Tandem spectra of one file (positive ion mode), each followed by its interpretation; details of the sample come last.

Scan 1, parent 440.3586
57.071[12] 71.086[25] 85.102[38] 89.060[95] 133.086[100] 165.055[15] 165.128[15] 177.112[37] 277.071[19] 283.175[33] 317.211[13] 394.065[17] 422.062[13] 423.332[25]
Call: Tentatively CCCCCCCCCCOCCOCCOCCOCCOCCOCCO or a related isomer (C22H46O7, [M+NH4]+). Likely class: Organooxygen compounds. RT = 45.9 min.
Possible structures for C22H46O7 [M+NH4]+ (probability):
0.36 CCCCCCCCCCOCCOCCOCCOCCOCCOCCO
0.06 CC(C)CCCCCCCOCCOCCOCCOCCOCCOCCO
0.58 not listed
Peak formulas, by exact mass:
423.332 C22H47O7+
283.175 C12H27O7+
177.112 C8H17O4+
165.128 C11H17O+
133.086 C6H13O3+
89.060 C4H9O2+
85.102 C6H13+
71.086 C5H11+
57.071 C4H9+

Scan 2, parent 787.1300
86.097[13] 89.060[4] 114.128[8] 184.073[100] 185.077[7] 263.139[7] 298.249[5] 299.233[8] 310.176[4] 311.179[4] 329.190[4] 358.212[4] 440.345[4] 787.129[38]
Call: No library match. Formula: undetermined. Low-mass fragments fit 114.128 C7H16N+, 86.097 C5H12N+. RT = 46.0 min

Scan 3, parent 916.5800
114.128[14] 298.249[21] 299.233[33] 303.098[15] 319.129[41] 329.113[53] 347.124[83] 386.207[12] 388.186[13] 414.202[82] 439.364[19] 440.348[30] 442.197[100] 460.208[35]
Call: Best ion formula, uncertain: C47H78N7O11+. This ion alone may not settle the call. RT = 46.5 min.
Peak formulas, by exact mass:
303.098 C15H15N2O5+
299.233 C16H31N2O3+
114.128 C7H16N+

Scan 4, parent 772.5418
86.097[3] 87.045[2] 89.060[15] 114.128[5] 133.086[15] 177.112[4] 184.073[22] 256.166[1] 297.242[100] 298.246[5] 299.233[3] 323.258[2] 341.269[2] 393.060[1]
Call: Likely formula C38H74O14 ([M+NH4]+, ion C38H78NO14+). RT = 46.4 min.
Possible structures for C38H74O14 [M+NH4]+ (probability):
0.05 O=C(O)CCCCCCCCCCCCCCCCC(=O)OCCOCCOCCOCCOCCOCCOCCOCCOCCOCCO (in silico)
0.05 O=CCCCCCCCCCCCCCCC(=O)OCCOCCOCCOCCOCCOCCOCCOCCOCCOCCOCCO (in silico)
0.90 not listed
Peak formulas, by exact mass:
297.242 C18H33O3+
184.073 C9H12O4+•
133.086 C6H13O3+
89.060 C4H9O2+

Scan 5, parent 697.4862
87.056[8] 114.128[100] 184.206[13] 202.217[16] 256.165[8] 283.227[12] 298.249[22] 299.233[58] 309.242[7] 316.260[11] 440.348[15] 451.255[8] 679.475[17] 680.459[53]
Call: Best ion formula, uncertain: C35H65N6O8+. RT = 46.6 min.
Peak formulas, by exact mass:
680.459 C35H62N5O8+
679.475 C35H63N6O7+
451.255 C22H35N4O6+
316.260 C16H34N3O3+
299.233 C16H31N2O3+
283.227 C17H31O3+
256.165 C12H22N3O3+
202.217 C12H28NO+
184.206 C12H26N+
114.128 C7H16N+
87.056 C3H7N2O+

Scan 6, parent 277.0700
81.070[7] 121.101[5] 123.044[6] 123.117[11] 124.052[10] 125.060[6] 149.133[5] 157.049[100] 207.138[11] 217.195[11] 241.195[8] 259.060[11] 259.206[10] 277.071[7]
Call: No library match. Ranked ion formulas (unconfirmed): C14H13O6+ 0.94. Top candidate: [M+H]+ of C14H12O6. Assuming C14H13O6+: fragment formulas: 259.060 C14H11O5+, 157.049 C7H9O4+, 125.060 C7H9O2+, 123.044 C7H7O2+, 81.070 C6H9+. Precursor loses H2O to 259.060. RT = 46.7 min

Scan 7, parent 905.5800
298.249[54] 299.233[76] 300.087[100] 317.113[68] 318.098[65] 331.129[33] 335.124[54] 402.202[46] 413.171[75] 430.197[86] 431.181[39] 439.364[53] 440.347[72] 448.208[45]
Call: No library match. Formula: undetermined. RT = 46.0 min

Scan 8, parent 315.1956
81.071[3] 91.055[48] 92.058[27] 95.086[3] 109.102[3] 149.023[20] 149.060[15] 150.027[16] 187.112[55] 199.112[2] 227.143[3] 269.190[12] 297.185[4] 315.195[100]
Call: [M+H]+ of C20H26O3; best candidate, uncertain: CC(C)c1ccc2c(c1)C(=O)CC1C(C)(C(=O)O)CCCC21C. Likely class: Prenol lipids. RT = 46.2 min.
Possible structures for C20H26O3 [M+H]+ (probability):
0.66 CC(C)c1ccc2c(c1)C(=O)CC1C(C)(C(=O)O)CCCC21C
0.06 CC(C)c1ccc2c(c1)CC(=O)C1C(C)(C(=O)O)CCCC21C
0.05 CC(C)c1ccc2c(c1)C(=O)CC1C(C)(OC=O)CCCC21C
0.23 not listed
Peak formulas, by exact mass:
315.195 precursor
297.185 C20H25O2+
269.190 C19H25O+
227.143 C16H19O+
199.112 C14H15O+
187.112 C13H15O+
149.060 C9H9O2+
149.023 C8H5O3+
109.102 C8H13+
95.086 C7H11+
91.055 C7H7+
81.071 C6H9+

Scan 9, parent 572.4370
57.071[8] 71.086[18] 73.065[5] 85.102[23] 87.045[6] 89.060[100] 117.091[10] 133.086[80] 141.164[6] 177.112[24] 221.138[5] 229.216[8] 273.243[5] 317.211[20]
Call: Tentatively CCCCCCCCCCOCCOCCOCCOCCOCCOCCOCCOCCOCCO or a related isomer (C28H58O10, [M+NH4]+). Likely class: Organooxygen compounds. RT = 46.4 min.
Possible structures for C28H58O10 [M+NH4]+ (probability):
0.53 CCCCCCCCCCOCCOCCOCCOCCOCCOCCOCCOCCOCCO
0.04 CC(C)CCCCCCCOCCOCCOCCOCCOCCOCCOCCOCCOCCO
0.43 not listed
Peak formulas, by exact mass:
273.243 C16H33O3+
229.216 C14H29O2+
221.138 C10H21O5+
177.112 C8H17O4+
141.164 C10H21+
133.086 C6H13O3+
117.091 C6H13O2+
89.060 C4H9O2+
87.045 C4H7O2+
85.102 C6H13+
73.065 C4H9O+
71.086 C5H11+
57.071 C4H9+

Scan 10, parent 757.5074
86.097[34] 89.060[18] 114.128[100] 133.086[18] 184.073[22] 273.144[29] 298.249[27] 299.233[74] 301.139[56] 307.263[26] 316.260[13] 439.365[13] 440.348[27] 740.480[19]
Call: Best ion formula, uncertain: C37H69N6O10+. RT = 46.1 min.
Peak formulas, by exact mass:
740.480 C37H66N5O10+
439.365 C24H47N4O3+
316.260 C16H34N3O3+
307.263 C20H35O2+
301.139 C13H21N2O6+
299.233 C16H31N2O3+
273.144 C12H21N2O5+
184.073 C9H12O4+•
114.128 C7H16N+
86.097 C5H12N+

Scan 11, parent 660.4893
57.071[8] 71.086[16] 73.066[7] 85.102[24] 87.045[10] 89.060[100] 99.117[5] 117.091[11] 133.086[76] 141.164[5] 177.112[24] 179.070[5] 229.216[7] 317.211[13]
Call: Tentatively CCCCCCCCCCOCCOCCOCCOCCOCCOCCOCCOCCOCCOCCOCCO or a related isomer (C32H66O12, [M+NH4]+). Likely class: Organooxygen compounds. RT = 46.5 min.
Possible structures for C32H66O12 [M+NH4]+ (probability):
0.60 CCCCCCCCCCOCCOCCOCCOCCOCCOCCOCCOCCOCCOCCOCCO
0.40 not listed
Peak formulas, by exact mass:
317.211 C20H29O3+
229.216 C14H29O2+
179.070 C10H11O3+
177.112 C8H17O4+
141.164 C10H21+
133.086 C6H13O3+
117.091 C6H13O2+
99.117 C7H15+
89.060 C4H9O2+
87.045 C4H7O2+
85.102 C6H13+
73.066 C4H9O+
71.086 C5H11+
57.071 C4H9+

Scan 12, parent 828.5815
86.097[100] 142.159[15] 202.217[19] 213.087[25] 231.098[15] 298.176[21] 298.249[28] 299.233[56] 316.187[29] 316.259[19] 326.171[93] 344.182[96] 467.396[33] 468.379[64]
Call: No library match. Formula: undetermined. Low-mass fragments fit 142.159 C9H20N+, 86.097 C5H12N+. Possible markers: 86.097 (leucine or isoleucine immonium). RT = 46.1 min

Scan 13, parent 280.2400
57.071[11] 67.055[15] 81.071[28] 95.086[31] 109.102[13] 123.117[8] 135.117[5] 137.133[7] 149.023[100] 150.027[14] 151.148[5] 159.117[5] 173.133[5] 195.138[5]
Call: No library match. Formula: undetermined. Low-mass fragments fit 137.133 C10H17+, 123.117 C9H15+, 109.102 C8H13+, 95.086 C7H11+, 81.071 C6H9+, 67.055 C5H7+, 57.071 C4H9+. RT = 46.4 min

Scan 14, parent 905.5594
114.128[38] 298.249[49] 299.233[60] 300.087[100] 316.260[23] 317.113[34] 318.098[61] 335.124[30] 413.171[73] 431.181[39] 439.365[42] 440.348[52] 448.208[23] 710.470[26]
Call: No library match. Formula: undetermined. Low-mass fragments fit 114.128 C7H16N+. RT = 46.7 min

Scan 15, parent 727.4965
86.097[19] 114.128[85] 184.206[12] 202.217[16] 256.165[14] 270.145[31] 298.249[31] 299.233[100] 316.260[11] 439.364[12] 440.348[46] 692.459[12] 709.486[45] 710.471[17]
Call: Best ion formula, uncertain: C36H67N6O9+. RT = 46.2 min.
Peak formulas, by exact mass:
710.471 C36H64N5O9+
709.486 C36H65N6O8+
692.459 C36H62N5O8+
439.364 C24H47N4O3+
316.260 C16H34N3O3+
299.233 C16H31N2O3+
298.249 C16H32N3O2+
270.145 C12H20N3O4+
256.165 C12H22N3O3+
202.217 C12H28NO+
184.206 C12H26N+
114.128 C7H16N+
86.097 C5H12N+

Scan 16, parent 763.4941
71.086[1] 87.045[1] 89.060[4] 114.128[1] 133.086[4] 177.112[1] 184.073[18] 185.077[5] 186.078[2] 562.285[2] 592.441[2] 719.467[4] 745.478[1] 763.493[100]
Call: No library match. Formula: undetermined. Low-mass fragments fit 114.128 C7H16N+, 89.060 C4H9O2+, 87.045 C4H7O2+. Possible markers: 89.060 (polyethylene glycol unit). RT = 46.3 min

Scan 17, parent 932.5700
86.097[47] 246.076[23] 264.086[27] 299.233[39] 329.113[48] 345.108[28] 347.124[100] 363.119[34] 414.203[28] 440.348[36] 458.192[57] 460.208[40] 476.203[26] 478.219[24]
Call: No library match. Formula: undetermined. Low-mass fragments fit 86.097 C5H12N+. Possible markers: 86.097 (leucine or isoleucine immonium). RT = 46.2 min

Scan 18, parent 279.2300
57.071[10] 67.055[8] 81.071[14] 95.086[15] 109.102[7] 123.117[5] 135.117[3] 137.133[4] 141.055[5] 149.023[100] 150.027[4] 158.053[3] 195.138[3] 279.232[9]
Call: Best ion formula, uncertain: C18H31O2+. Much of the strong signal is not assigned to this ion. RT = 46.3 min

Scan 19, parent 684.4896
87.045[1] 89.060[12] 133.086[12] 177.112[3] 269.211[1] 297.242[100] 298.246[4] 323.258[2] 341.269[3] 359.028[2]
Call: Likely formula C34H66O12 ([M+NH4]+, ion C34H70NO12+). RT = 46.6 min.
Peak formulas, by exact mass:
297.242 C18H33O3+
133.086 C6H13O3+
89.060 C4H9O2+

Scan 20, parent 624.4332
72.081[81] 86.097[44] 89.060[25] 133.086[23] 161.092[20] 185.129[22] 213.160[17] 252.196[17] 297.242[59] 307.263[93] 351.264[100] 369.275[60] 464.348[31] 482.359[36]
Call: Tentatively emericellamide F, CCCCCCCCC(C)C1CC(=O)NCC(=O)NC(C(C)C)C(=O)NC(CC(C)C)C(=O)NC(C)C(=O)NC(C)C(=O)O1 or a related isomer (C32H57N5O7, [M+H]+). Likely class: Peptidomimetics. RT = 46.5 min.
Possible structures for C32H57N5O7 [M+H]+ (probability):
0.24 emericellamide F, CCCCCCCCC(C)C1CC(=O)NCC(=O)NC(C(C)C)C(=O)NC(CC(C)C)C(=O)NC(C)C(=O)NC(C)C(=O)O1
0.11 emericellamide E, CCCCCCCCCC1OC(=O)C(C)NC(=O)C(C)NC(=O)C(CC(C)C)NC(=O)C(C(C)C)NC(=O)CNC(=O)C1C
0.65 not listed
Peak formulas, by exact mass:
482.359 C26H48N3O5+
464.348 C26H46N3O4+
351.264 C20H35N2O3+
307.263 C20H35O2+
297.242 C18H33O3+
252.196 C15H26NO2+
213.160 C11H21N2O2+
185.129 C9H17N2O2+
161.092 C6H13N2O3+
86.097 C5H12N+
72.081 C4H10N+

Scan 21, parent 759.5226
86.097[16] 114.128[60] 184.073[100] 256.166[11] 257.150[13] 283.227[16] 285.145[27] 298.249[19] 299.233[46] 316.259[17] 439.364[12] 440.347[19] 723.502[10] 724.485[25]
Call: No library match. Formula: undetermined. Precursor loses H2O + NH3 to 724.485. Low-mass fragments fit 114.128 C7H16N+, 86.097 C5H12N+. RT = 46.5 min

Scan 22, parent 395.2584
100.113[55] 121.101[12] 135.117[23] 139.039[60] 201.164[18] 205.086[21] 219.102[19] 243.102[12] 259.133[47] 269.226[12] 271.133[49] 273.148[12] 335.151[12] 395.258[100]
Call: Best ion formula, uncertain: C26H35O3+. RT = 46.4 min.
Peak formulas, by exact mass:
395.258 precursor
273.148 C17H21O3+
271.133 C17H19O3+
269.226 C20H29+
259.133 C16H19O3+
243.102 C15H15O3+
219.102 C13H15O3+
205.086 C12H13O3+
201.164 C15H21+
139.039 C7H7O3+
135.117 C10H15+
121.101 C9H13+

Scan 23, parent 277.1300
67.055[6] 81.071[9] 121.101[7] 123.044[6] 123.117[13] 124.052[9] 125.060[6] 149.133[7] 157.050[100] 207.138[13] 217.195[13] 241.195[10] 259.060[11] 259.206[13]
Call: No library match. Formula: undetermined. Low-mass fragments fit 125.060 C7H9O2+, 123.117 C9H15+, 121.101 C9H13+, 81.071 C6H9+, 67.055 C5H7+. RT = 46.7 min

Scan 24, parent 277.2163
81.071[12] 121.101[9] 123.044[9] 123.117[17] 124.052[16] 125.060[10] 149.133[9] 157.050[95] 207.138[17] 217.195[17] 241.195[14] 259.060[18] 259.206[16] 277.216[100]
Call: The ion is C18H29O2+. RT = 46.2 min.
Peak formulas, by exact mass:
277.216 precursor
259.206 C18H27O+
241.195 C18H25+
217.195 C16H25+
207.138 C13H19O2+
149.133 C11H17+
125.060 C7H9O2+
124.052 C7H8O2+•
123.117 C9H15+
123.044 C7H7O2+
121.101 C9H13+
81.071 C6H9+

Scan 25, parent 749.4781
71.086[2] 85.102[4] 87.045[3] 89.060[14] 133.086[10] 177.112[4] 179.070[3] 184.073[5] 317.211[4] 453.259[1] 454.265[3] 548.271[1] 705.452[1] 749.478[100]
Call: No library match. Formula: undetermined. Low-mass fragments fit 89.060 C4H9O2+, 87.045 C4H7O2+, 85.102 C6H13+, 71.086 C5H11+. Possible markers: 89.060 (polyethylene glycol unit). RT = 46.5 min

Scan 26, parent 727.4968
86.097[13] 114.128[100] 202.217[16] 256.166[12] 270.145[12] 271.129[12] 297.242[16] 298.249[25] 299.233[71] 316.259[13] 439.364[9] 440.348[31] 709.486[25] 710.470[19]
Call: Best ion formula, uncertain: C36H67N6O9+. RT = 46.7 min.
Peak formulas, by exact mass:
710.470 C36H64N5O9+
709.486 C36H65N6O8+
439.364 C24H47N4O3+
299.233 C16H31N2O3+
298.249 C16H32N3O2+
297.242 C18H33O3+
271.129 C12H19N2O5+
270.145 C12H20N3O4+
256.166 C12H22N3O3+
202.217 C12H28NO+
114.128 C7H16N+
86.097 C5H12N+

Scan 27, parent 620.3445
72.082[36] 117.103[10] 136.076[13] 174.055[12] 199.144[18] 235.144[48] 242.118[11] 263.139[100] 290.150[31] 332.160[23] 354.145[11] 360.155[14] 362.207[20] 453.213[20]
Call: Likely formula C34H45N5O6 ([M+H]+, ion C34H46N5O6+). Likely class: Carboxylic acids and derivatives. RT = 46.4 min.
Possible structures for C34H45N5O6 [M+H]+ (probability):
0.12 C=CC(C)(C)Nc1ccccc1C(=O)CC1NC(=O)C(C(C)C)NC(=O)C(C(C)C)NC(=O)C(Cc2ccc(O)cc2)NC1=O (in silico)
0.88 not listed
Peak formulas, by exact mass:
453.213 C24H29N4O5+
362.207 C19H28N3O4+
360.155 C18H22N3O5+
354.145 C19H20N3O4+
332.160 C17H22N3O4+
290.150 C15H20N3O3+
263.139 C14H19N2O3+
242.118 C15H16NO2+
235.144 C13H19N2O2+
199.144 C10H19N2O2+
174.055 C10H8NO2+
136.076 C8H10NO+
117.103 C5H13N2O+
72.082 C4H10N+

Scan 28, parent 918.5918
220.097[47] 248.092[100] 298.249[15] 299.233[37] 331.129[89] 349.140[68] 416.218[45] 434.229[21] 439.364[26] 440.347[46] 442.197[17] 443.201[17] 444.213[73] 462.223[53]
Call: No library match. Formula: undetermined. RT = 46.4 min

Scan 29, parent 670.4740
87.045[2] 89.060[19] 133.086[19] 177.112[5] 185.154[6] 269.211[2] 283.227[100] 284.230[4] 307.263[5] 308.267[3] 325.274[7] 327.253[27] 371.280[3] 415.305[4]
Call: Best ion formula, uncertain: C33H68NO12+. RT = 46.2 min.
Peak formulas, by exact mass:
327.253 C19H35O4+
325.274 C20H37O3+
307.263 C20H35O2+
283.227 C17H31O3+
185.154 C11H21O2+
177.112 C8H17O4+
133.086 C6H13O3+
89.060 C4H9O2+

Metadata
Sample origin: Aspergillus nidulans
Instrument: Q Exactive
Preparation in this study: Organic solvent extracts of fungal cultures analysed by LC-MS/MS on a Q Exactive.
Run details: extract: organic solvent extract; genotype: rpdA knockdown; strain: FGSC A4
Project: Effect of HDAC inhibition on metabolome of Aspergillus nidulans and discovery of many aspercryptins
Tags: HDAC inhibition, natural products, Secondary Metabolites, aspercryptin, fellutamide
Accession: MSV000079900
